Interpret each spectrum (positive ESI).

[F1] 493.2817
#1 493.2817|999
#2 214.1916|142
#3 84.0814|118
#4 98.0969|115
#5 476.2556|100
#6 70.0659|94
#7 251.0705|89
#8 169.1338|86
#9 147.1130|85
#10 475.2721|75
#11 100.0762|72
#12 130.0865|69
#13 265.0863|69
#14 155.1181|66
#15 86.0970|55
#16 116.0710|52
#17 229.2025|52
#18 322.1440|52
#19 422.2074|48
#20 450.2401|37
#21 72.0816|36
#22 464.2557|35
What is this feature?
[M+H]+ of C28H36N4O4; a weak lead is O=C1C2c3cc(ccc3OC2c2ccc(O)cc2)C2CC(O)=NCCCN1CCCCNCCCN2 or something close to it. Eluted at 8.6 min.
Candidates for C28H36N4O4 [M+H]+, with the chance of each: 33% O=C1C2c3cc(ccc3OC2c2ccc(O)cc2)C2CC(O)=NCCCN1CCCCNCCCN2 | 13% O=C1CC2NCCCNCCCCN(CCCN1)C(=O)C=Cc1ccc(O)c(c1)Oc1ccc2cc1 | 5% O=C1CC2NCCCNCCCCN(CCCN1)C(=O)C1c3c(cccc32)OC1c1ccc(O)cc1 | 49% something else
Annotated peaks: 493.2817 = C28H37N4O4+ (precursor) | 476.2556 = C28H34N3O4+ (loss of NH3) | 475.2721 = C28H35N4O3+ (loss of H2O) | 464.2557 = C27H34N3O4+ (loss of CH3N) | 450.2401 = C26H32N3O4+ (loss of C2H5N) | 422.2074 = C24H28N3O4+ (loss of C4H9N) | 322.1440 = C20H20NO3+ | 265.0863 = C17H13O3+ | 251.0705 = C16H11O3+ | 229.2025 = C11H25N4O+ | 214.1916 = C11H24N3O+ | 169.1338 = C9H17N2O+ | 155.1181 = C8H15N2O+ | 147.1130 = C6H15N2O2+ | 130.0865 = C6H12NO2+ | 116.0710 = C5H10NO2+ | 100.0762 = C5H10NO+ | 98.0969 = C6H12N+ | 86.0970 = C5H12N+ | 84.0814 = C5H10N+ | 72.0816 = C4H10N+ | 70.0659 = C4H8N+

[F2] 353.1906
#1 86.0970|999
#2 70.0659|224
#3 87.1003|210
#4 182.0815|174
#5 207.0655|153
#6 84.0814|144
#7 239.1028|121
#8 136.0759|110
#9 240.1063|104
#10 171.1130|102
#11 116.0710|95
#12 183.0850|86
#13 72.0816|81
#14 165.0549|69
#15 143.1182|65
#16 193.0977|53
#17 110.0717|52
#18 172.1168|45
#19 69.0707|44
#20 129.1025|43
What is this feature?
Low-mass fragments fit 116.0710 C5H10NO2+, 86.0970 C5H12N+, 84.0814 C5H10N+, 72.0816 C4H10N+, 70.0659 C4H8N+. Eluted at 8.5 min.

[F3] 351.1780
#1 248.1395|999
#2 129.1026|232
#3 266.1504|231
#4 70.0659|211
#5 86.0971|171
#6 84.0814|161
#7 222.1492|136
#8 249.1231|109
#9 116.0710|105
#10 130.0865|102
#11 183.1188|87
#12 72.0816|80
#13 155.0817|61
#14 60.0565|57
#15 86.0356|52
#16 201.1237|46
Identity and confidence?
Low-mass fragments fit 116.0710 C5H10NO2+, 86.0971 C5H12N+, 84.0814 C5H10N+, 72.0816 C4H10N+, 70.0659 C4H8N+. Eluted at 8.5 min.

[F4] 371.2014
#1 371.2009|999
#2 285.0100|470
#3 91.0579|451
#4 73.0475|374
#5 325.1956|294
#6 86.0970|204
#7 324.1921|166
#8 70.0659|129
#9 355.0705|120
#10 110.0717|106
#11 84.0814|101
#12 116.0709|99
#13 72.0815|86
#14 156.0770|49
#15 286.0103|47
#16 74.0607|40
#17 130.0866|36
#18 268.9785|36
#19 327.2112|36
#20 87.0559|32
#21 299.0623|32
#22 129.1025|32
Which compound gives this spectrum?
Neutral losses: CH2O2 to 325.1956. Low-mass fragments fit 156.0770 C6H10N3O2+, 116.0709 C5H10NO2+, 87.0559 C3H7N2O+, 86.0970 C5H12N+, 84.0814 C5H10N+, 74.0607 C3H8NO+, 72.0815 C4H10N+, 70.0659 C4H8N+. Eluted at 8.5 min.

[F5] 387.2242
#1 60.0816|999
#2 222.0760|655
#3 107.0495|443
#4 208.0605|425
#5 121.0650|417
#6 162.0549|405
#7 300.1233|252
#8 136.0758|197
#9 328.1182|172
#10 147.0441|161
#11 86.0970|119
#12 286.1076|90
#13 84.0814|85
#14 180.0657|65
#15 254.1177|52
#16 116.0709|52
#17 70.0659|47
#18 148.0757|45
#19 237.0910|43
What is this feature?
C17H31N4O6+; most likely C17H30N4O6 as [M+H]+. No structure assigned. Class: Polypeptides. A better scan would help confirm this. Eluted at 8.5 min.
Candidates for C17H30N4O6 [M+H]+, with the chance of each: 13% CCC(C)C(N)C(=O)NC(CO)C(=O)NC(C)C(=O)N1CCCC1C(=O)O (in silico) | 87% something else
Annotated peaks: 254.1177 = C16H16NO2+ | 208.0605 = C10H10NO4+ | 180.0657 = C9H10NO3+ | 162.0549 = C9H8NO2+ | 148.0757 = C9H10NO+ | 147.0441 = C9H7O2+ | 136.0758 = C8H10NO+ | 121.0650 = C8H9O+ | 116.0709 = C5H10NO2+ | 107.0495 = C7H7O+ | 86.0970 = C5H12N+ | 84.0814 = C5H10N+ | 70.0659 = C4H8N+ | 60.0816 = C3H10N+

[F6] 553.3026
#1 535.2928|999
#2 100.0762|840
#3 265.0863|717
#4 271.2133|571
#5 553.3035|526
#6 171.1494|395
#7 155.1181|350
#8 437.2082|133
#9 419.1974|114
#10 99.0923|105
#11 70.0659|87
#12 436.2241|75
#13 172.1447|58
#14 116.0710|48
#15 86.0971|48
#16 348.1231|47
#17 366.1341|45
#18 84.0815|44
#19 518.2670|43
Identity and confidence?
Neutral losses: H2O to 535.2928. Low-mass fragments fit 172.1447 C8H18N3O+, 99.0923 C5H11N2+, 70.0659 C4H8N+. Ranked ion formulas (unconfirmed): C30H41N4O6+ 0.37. Eluted at 8.5 min.

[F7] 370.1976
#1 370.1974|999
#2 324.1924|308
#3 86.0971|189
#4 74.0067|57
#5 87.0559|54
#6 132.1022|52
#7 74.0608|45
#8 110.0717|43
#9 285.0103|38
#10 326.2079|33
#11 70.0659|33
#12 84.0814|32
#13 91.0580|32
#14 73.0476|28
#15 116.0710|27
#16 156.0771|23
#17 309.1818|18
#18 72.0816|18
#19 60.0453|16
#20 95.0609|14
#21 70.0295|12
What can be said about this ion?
Best ion formula, uncertain: C17H28N3O6+. Another ion of the same compound would help confirm this. Eluted at 8.5 min.
Annotated peaks: 370.1974 = C17H28N3O6+ (precursor) | 326.2079 = C16H28N3O4+ (loss of CO2) | 324.1924 = C16H26N3O4+ (loss of CH2O2) | 309.1818 = C16H25N2O4+ (loss of CH3NO2) | 156.0771 = C6H10N3O2+ | 132.1022 = C6H14NO2+ | 116.0710 = C5H10NO2+ | 110.0717 = C5H8N3+ | 95.0609 = C5H7N2+ | 87.0559 = C3H7N2O+ | 86.0971 = C5H12N+ | 84.0814 = C5H10N+ | 74.0608 = C3H8NO+ | 72.0816 = C4H10N+ | 70.0659 = C4H8N+ | 70.0295 = C3H4NO+ | 60.0453 = C2H6NO+

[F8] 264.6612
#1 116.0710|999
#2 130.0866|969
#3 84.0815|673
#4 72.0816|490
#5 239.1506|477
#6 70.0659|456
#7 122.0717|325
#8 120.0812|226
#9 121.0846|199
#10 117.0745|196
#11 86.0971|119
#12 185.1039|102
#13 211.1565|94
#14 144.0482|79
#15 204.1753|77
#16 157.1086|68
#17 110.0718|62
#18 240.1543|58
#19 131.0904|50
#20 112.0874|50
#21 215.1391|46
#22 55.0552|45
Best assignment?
Unknown. Eluted at 8.6 min.

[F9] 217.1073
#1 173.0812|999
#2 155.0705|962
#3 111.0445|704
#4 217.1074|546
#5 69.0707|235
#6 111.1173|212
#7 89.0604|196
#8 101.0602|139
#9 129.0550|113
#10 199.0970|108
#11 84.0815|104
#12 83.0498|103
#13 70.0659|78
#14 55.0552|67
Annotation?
Neutral losses: H2O to 199.0970. Low-mass fragments fit 111.1173 C8H15+, 101.0602 C5H9O2+, 89.0604 C4H9O2+, 84.0815 C5H10N+, 83.0498 C5H7O+, 70.0659 C4H8N+, 69.0707 C5H9+, 55.0552 C4H7+. Eluted at 8.6 min.

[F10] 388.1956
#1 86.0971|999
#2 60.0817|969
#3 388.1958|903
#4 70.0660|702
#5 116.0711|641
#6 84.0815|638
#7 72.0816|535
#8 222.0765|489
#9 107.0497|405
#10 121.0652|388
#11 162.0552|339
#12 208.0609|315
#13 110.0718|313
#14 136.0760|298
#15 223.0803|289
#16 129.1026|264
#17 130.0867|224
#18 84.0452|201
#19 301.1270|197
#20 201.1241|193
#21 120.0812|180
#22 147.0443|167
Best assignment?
Low-mass fragments fit 120.0812 C8H10N+, 116.0711 C5H10NO2+, 107.0497 C7H7O+, 86.0971 C5H12N+, 84.0815 C5H10N+, 84.0452 C4H6NO+, 72.0816 C4H10N+, 70.0660 C4H8N+, 60.0817 C3H10N+. Eluted at 8.6 min.

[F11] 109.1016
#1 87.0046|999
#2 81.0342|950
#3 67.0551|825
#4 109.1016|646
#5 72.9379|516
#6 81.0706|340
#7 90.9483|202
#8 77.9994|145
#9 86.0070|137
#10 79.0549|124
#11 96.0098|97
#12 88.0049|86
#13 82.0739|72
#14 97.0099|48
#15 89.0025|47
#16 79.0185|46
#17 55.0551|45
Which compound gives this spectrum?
Ion formula C8H13+; adduct and structure open. May be an in-source fragment. Some main peaks are unassigned, so the spectrum may be mixed. Eluted at 8.5 min.

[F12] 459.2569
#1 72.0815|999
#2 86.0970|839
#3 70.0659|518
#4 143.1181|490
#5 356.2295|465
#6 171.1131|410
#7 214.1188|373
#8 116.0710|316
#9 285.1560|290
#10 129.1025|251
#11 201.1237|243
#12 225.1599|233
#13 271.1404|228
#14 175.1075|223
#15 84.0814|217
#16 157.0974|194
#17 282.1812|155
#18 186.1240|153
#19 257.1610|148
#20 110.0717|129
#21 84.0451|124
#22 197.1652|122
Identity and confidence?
Low-mass fragments fit 116.0710 C5H10NO2+, 86.0970 C5H12N+, 84.0814 C5H10N+, 84.0451 C4H6NO+, 72.0815 C4H10N+, 70.0659 C4H8N+. Eluted at 8.5 min.

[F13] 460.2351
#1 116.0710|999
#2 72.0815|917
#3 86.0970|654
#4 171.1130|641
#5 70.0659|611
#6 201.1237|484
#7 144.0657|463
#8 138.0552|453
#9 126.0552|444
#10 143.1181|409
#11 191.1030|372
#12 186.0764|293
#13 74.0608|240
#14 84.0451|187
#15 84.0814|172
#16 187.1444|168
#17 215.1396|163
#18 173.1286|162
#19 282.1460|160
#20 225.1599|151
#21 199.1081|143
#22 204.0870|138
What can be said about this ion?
Low-mass fragments fit 144.0657 C6H10NO3+, 116.0710 C5H10NO2+, 86.0970 C5H12N+, 84.0814 C5H10N+, 84.0451 C4H6NO+, 74.0608 C3H8NO+, 72.0815 C4H10N+, 70.0659 C4H8N+. Eluted at 8.5 min.

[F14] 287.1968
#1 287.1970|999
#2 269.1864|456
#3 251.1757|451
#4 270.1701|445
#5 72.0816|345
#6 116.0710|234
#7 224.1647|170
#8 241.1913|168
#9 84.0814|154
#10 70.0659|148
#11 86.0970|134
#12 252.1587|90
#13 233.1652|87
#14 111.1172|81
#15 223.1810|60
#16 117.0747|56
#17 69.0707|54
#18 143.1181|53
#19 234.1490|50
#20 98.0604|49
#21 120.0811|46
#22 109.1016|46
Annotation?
A weak lead: FA 10:2;O3 amide of putrescine, C14H26N2O4, [M+H]+. Eluted at 8.5 min.
Annotated peaks: 287.1970 = C14H27N2O4+ (precursor) | 270.1701 = C14H24NO4+ (loss of NH3) | 269.1864 = C14H25N2O3+ (loss of H2O) | 251.1757 = C14H23N2O2+ (loss of 2 H2O) | 241.1913 = C13H25N2O2+ (loss of CH2O2) | 234.1490 = C14H20NO2+ (loss of 2 H2O + NH3) | 233.1652 = C14H21N2O+ (loss of 3 H2O) | 224.1647 = C13H22NO2+ (loss of CH5NO2) | 223.1810 = C13H23N2O+ (loss of CH2O2 + H2O) | 143.1181 = C7H15N2O+ | 120.0811 = C8H10N+ | 116.0710 = C5H10NO2+ | 111.1172 = C8H15+ | 109.1016 = C8H13+ | 98.0604 = C5H8NO+ | 86.0970 = C5H12N+ | 84.0814 = C5H10N+ | 72.0816 = C4H10N+ | 70.0659 = C4H8N+ | 69.0707 = C5H9+

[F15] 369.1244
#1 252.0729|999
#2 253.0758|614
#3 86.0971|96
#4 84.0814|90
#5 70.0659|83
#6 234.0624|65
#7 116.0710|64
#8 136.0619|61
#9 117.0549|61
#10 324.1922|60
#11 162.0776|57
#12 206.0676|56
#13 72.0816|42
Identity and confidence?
Low-mass fragments fit 117.0549 C5H9O3+, 116.0710 C5H10NO2+, 86.0971 C5H12N+, 84.0814 C5H10N+, 70.0659 C4H8N+. Eluted at 8.6 min.

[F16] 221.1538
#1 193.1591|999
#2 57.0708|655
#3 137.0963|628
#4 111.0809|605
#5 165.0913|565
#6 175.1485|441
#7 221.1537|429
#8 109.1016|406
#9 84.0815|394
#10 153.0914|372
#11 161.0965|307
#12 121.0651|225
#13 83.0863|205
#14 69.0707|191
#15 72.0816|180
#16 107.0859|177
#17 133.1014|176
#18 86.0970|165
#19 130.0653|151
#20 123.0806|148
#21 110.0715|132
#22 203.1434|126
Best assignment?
Possibly a dimer of the ion at 111.0809. Neutral losses: CO to 193.1591, CH2O2 to 175.1485, C4H8 to 165.0913, C5H8 to 153.0914. Low-mass fragments fit 133.1014 C10H13+, 109.1016 C8H13+, 107.0859 C8H11+, 86.0970 C5H12N+, 84.0815 C5H10N+, 83.0863 C6H11+, 72.0816 C4H10N+, 69.0707 C5H9+, 57.0708 C4H9+. Eluted at 8.5 min.

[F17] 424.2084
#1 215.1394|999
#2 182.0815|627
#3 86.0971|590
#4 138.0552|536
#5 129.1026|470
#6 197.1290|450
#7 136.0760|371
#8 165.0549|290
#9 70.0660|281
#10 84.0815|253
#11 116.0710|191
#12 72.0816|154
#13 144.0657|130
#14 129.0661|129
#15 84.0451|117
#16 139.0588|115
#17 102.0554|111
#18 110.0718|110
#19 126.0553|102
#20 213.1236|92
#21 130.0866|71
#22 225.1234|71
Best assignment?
[M+H]+ of C20H29N3O7; a weak lead is Glu-Leu-Tyr, CC(C)CC(NC(=O)C(N)CCC(=O)O)C(=O)NC(Cc1ccc(O)cc1)C(=O)O or something close to it. Class: Polypeptides. Eluted at 8.6 min.
Candidates for C20H29N3O7 [M+H]+, with the chance of each: 7% Glu-Leu-Tyr, CC(C)CC(NC(=O)C(N)CCC(=O)O)C(=O)NC(Cc1ccc(O)cc1)C(=O)O | 5% Leu-Glu-Tyr, CC(C)CC(N)C(=O)NC(CCC(=O)O)C(=O)NC(Cc1ccc(O)cc1)C(=O)O | 4% Glu-Ile-Tyr, CCC(C)C(NC(=O)C(N)CCC(=O)O)C(=O)NC(Cc1ccc(O)cc1)C(=O)O | 3% Ile-Glu-Tyr, CCC(C)C(N)C(=O)NC(CCC(=O)O)C(=O)NC(Cc1ccc(O)cc1)C(=O)O | 81% something else
Annotated peaks: 225.1234 = C11H17N2O3+ | 215.1394 = C10H19N2O3+ | 213.1236 = C10H17N2O3+ | 197.1290 = C10H17N2O2+ | 182.0815 = C9H12NO3+ | 165.0549 = C9H9O3+ | 144.0657 = C6H10NO3+ | 138.0552 = C7H8NO2+ | 136.0760 = C8H10NO+ | 130.0866 = C6H12NO2+ | 129.1026 = C6H13N2O+ | 129.0661 = C5H9N2O2+ | 126.0553 = C6H8NO2+ | 116.0710 = C5H10NO2+ | 110.0718 = C5H8N3+ | 102.0554 = C4H8NO2+ | 86.0971 = C5H12N+ | 84.0815 = C5H10N+ | 84.0451 = C4H6NO+ | 72.0816 = C4H10N+ | 70.0660 = C4H8N+

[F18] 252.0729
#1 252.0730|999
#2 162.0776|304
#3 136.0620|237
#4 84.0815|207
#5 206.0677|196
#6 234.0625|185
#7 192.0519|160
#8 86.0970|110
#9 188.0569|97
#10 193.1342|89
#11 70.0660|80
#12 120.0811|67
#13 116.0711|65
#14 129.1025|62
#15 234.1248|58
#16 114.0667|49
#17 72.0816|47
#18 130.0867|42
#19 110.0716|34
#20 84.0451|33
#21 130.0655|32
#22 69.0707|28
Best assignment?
Tentatively 2-(9H-purin-6-ylamino)butanedioic acid, O=C(O)CC(Nc1ncnc2[nH]cnc12)C(=O)O (C9H9N5O4, [M+H]+). Class: Carboxylic acids and derivatives. Eluted at 8.5 min.
Candidates for C9H9N5O4 [M+H]+, with the chance of each: 55% 2-(9H-purin-6-ylamino)butanedioic acid, O=C(O)CC(Nc1ncnc2[nH]cnc12)C(=O)O | 45% something else
Annotated peaks: 252.0730 = C9H10N5O4+ (precursor) | 234.0625 = C9H8N5O3+ (loss of H2O) | 206.0677 = C8H8N5O2+ (loss of CH2O2) | 192.0519 = C7H6N5O2+ (loss of C2H4O2) | 188.0569 = C8H6N5O+ (loss of CH2O2 + H2O) | 162.0776 = C7H8N5+ (loss of C2H2O4) | 136.0620 = C5H6N5+ | 110.0716 = C5H8N3+ | 84.0451 = C4H6NO+

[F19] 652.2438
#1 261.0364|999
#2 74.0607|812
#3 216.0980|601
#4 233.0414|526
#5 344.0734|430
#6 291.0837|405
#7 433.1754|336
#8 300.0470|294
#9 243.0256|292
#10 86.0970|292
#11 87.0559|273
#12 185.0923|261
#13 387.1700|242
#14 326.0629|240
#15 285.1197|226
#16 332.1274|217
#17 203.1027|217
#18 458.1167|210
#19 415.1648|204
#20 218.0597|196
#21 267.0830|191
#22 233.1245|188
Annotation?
Low-mass fragments fit 87.0559 C3H7N2O+, 86.0970 C5H12N+, 74.0607 C3H8NO+. Eluted at 8.5 min.

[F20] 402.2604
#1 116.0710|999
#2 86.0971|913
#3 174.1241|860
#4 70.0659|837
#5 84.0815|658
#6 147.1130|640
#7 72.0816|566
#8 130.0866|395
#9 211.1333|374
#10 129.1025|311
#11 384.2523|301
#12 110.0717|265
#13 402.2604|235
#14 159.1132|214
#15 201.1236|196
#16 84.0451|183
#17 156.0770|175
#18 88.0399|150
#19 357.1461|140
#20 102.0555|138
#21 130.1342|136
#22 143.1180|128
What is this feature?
C19H36N3O6+; most likely C19H35N3O6 as [M+H]+. No structure assigned. Eluted at 8.5 min.
Annotated peaks: 402.2604 = C19H36N3O6+ (precursor) | 384.2523 = C19H34N3O5+ (loss of H2O) | 211.1333 = C12H19O3+ | 201.1236 = C9H17N2O3+ | 174.1241 = C7H16N3O2+ | 159.1132 = C7H15N2O2+ | 156.0770 = C6H10N3O2+ | 147.1130 = C6H15N2O2+ | 143.1180 = C7H15N2O+ | 130.1342 = C6H16N3+ | 130.0866 = C6H12NO2+ | 129.1025 = C6H13N2O+ | 116.0710 = C5H10NO2+ | 110.0717 = C5H8N3+ | 102.0555 = C4H8NO2+ | 88.0399 = C3H6NO2+ | 86.0971 = C5H12N+ | 84.0815 = C5H10N+ | 84.0451 = C4H6NO+ | 72.0816 = C4H10N+ | 70.0659 = C4H8N+

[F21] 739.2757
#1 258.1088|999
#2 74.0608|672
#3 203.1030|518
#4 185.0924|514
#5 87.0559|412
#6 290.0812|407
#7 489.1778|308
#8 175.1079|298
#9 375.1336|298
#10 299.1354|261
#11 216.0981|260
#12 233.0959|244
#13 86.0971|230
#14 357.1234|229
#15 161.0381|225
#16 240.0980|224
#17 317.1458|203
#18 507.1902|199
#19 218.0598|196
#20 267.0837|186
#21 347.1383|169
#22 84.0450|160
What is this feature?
C27H47N8O12S2+; most likely C27H46N8O12S2 as [M+H]+. No structure assigned. Eluted at 8.5 min.
Annotated peaks: 258.1088 = C10H16N3O5+ | 240.0980 = C10H14N3O4+ | 216.0981 = C8H14N3O4+ | 203.1030 = C8H15N2O4+ | 185.0924 = C8H13N2O3+ | 175.1079 = C7H15N2O3+ | 161.0381 = C5H9N2O2S+ | 87.0559 = C3H7N2O+ | 86.0971 = C5H12N+ | 84.0450 = C4H6NO+ | 74.0608 = C3H8NO+

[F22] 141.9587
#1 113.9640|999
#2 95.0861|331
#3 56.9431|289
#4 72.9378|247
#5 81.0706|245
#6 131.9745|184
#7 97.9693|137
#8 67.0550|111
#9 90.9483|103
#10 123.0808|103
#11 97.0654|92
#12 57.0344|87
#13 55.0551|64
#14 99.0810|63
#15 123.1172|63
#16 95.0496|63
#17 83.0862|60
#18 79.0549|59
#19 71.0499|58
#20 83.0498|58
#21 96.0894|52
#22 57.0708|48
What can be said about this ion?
Reads as iron adduct ion (FeC3H4NO2+). Eluted at 8.5 min.

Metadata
Species: Mus musculus
MS platform: Q-Exactive
Study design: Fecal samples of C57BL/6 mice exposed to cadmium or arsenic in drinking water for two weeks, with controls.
Sample: method: nanoLC Q-Exactive positive DDA; strain: C57BL/6; medium: drinking water; material: feces; time: 2 weeks exposure
Title: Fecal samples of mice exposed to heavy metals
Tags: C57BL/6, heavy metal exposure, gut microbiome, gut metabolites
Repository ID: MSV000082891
